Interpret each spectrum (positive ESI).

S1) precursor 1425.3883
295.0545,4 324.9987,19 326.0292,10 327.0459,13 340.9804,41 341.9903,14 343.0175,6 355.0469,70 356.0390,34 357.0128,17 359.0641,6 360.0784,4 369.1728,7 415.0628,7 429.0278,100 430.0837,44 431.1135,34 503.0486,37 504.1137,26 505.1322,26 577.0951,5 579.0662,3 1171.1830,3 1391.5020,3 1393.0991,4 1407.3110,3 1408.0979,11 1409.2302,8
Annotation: Reads as siloxane background ion. A better scan would help confirm this. It comes off at 26.7 min.

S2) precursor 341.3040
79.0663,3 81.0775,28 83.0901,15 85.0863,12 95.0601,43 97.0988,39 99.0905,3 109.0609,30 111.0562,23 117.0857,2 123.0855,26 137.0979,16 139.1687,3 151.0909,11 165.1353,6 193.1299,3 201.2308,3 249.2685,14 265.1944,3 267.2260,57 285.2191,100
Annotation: Tentative composition C21H41O3+. A better scan would help confirm this. Some main peaks are unassigned, so the spectrum may be mixed. It comes off at 25.0 min.

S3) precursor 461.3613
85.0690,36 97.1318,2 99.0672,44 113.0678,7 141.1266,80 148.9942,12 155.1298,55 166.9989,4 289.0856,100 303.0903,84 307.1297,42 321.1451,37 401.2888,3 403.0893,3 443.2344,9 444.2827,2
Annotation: Composition C29H49O4+; not identified further. A better scan would help confirm this. Some main peaks are unassigned, so the spectrum may be mixed. It comes off at 26.0 min.

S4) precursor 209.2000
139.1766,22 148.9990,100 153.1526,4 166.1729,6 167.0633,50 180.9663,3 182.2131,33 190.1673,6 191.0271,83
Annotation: Tentative composition C13H25N2+. A better scan would help confirm this. Some main peaks are unassigned, so the spectrum may be mixed. It comes off at 26.0 min.

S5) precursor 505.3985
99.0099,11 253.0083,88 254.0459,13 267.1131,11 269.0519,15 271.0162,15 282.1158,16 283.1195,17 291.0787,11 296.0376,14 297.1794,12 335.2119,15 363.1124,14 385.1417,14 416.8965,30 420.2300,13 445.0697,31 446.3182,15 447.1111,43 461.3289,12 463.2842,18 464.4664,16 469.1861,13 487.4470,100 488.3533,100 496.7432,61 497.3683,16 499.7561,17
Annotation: Tentative composition C30H53N2O4+. A better scan would help confirm this. Some main peaks are unassigned, so the spectrum may be mixed. It comes off at 26.2 min.

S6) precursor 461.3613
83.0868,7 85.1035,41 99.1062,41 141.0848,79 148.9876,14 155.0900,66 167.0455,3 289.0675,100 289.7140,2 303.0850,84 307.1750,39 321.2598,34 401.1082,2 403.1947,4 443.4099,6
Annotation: Tentative composition C29H49O4+. A better scan would help confirm this. Some main peaks are unassigned, so the spectrum may be mixed. It comes off at 26.5 min.

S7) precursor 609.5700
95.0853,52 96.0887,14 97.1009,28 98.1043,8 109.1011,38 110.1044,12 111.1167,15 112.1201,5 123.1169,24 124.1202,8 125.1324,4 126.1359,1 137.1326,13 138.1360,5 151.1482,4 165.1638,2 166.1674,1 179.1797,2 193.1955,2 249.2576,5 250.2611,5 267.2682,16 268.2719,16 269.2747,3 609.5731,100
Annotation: Tentative formulas, best first: C41H73N2O+ (score 0.34, explains 63%). By mass alone: 151.1482 C11H19+, 137.1326 C10H17+, 125.1324 C9H17+, 123.1169 C9H15+, 111.1167 C8H15+, 109.1011 C8H13+, 97.1009 C7H13+, 95.0853 C7H11+. It comes off at 25.0 min.

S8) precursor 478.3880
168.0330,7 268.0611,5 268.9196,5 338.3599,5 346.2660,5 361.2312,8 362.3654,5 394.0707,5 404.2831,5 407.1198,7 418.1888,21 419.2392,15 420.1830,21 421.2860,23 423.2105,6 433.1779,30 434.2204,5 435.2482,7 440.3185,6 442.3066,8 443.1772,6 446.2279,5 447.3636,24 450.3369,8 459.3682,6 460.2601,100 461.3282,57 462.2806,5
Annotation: Tentative composition C29H52NO4+. Some main peaks are unassigned, so the spectrum may be mixed. It comes off at 25.7 min.

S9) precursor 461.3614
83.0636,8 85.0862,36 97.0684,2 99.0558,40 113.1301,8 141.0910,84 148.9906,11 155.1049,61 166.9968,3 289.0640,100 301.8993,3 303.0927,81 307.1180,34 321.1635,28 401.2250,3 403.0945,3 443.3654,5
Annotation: Composition C29H49O4+; not identified further. A better scan would help confirm this. Some main peaks are unassigned, so the spectrum may be mixed. It comes off at 25.3 min.

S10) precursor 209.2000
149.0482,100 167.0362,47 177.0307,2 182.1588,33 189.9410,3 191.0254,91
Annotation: Reads as siloxane background ion. A better scan would help confirm this. It comes off at 25.1 min.

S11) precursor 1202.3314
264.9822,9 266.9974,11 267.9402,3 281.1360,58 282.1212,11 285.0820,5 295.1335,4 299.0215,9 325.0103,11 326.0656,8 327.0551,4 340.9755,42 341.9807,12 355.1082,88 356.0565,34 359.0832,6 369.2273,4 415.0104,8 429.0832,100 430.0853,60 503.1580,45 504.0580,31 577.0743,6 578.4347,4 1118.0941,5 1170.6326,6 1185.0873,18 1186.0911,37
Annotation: Reads as siloxane background ion. A better scan would help confirm this. It comes off at 25.9 min.

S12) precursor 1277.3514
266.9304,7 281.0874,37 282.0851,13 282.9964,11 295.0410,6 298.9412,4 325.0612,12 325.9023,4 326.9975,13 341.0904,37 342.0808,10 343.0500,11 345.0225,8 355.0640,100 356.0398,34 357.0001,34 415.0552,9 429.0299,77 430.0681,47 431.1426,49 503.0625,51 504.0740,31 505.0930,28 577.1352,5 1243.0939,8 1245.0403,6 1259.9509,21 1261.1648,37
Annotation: Reads as siloxane background ion. A better scan would help confirm this. It comes off at 26.2 min.

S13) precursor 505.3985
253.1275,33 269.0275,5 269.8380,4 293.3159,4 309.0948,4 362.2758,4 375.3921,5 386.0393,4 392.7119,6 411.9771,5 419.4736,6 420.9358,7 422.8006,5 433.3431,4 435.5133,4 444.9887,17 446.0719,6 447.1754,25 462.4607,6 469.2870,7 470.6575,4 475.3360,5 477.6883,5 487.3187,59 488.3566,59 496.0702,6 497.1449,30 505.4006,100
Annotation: Tentative composition C30H53N2O4+. A better scan would help confirm this. It comes off at 24.8 min.

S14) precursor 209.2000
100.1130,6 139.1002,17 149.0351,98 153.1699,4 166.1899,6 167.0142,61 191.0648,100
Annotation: Tentative composition C13H25N2+. A better scan would help confirm this. Some main peaks are unassigned, so the spectrum may be mixed. It comes off at 26.5 min.

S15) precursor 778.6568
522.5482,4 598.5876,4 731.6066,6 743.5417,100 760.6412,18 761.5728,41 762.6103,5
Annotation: Tentative composition C47H88NO7+. A better scan would help confirm this. Some main peaks are unassigned, so the spectrum may be mixed. It comes off at 26.6 min.

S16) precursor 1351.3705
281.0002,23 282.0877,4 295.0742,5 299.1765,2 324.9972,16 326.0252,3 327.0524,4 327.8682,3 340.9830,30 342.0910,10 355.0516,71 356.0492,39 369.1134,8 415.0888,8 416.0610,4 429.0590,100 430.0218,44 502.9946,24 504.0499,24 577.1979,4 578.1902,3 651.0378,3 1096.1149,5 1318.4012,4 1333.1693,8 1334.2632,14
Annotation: Reads as siloxane background ion. A better scan would help confirm this. It comes off at 26.4 min.

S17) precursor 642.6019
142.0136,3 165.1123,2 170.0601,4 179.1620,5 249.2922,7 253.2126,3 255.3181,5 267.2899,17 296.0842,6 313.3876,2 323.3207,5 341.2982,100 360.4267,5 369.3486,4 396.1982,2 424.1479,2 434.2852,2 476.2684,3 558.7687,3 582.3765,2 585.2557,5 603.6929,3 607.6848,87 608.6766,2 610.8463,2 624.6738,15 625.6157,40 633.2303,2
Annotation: Tentative composition C39H80NO5+. It comes off at 25.0 min.

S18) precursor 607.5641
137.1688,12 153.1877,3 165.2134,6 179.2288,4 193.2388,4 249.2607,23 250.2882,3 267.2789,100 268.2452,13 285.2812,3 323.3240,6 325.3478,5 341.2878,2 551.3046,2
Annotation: Composition C39H75O4+; not identified further. A better scan would help confirm this. It comes off at 24.9 min.

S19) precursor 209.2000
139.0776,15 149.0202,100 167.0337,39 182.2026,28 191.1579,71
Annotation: Tentative composition C13H25N2+. A better scan would help confirm this. Some main peaks are unassigned, so the spectrum may be mixed. It comes off at 25.6 min.

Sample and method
Organism or sample type: Homo sapiens
MS platform: LTQ Velos ETD
This injection: method: LC-MS/MS lipidomics, positive mode; clinical group: reference population, no known metabolic disease; material: cerebrospinal fluid
Data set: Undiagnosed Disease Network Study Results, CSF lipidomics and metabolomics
